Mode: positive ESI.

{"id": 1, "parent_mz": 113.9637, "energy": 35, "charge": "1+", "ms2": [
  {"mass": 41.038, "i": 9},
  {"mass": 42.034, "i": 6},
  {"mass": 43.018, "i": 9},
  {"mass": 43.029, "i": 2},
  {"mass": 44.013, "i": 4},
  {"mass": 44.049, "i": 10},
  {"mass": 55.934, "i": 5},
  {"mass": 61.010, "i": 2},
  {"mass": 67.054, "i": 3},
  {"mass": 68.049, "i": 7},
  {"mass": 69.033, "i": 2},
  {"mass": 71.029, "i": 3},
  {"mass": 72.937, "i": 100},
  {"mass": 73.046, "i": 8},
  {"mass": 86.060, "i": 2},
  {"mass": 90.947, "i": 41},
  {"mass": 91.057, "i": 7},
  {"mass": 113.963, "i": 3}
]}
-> Probably not a sample metabolite as such: iron adduct ion, FeC2H4NO+. This scan alone may not settle the call. Observed at 0.2 min.

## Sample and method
Organism or sample type: Homo sapiens
Mass spectrometer: Thermo Orbitrap Fusion Lumos Tribrid
Method: reversed-phase positive
Time: day 28 after CAR T infusion
Treatment: CD19 CAR T cell therapy
Clinical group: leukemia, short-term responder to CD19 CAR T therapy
Material: bone marrow serum
Sample metadata: sample source: Bone marrow serum
Data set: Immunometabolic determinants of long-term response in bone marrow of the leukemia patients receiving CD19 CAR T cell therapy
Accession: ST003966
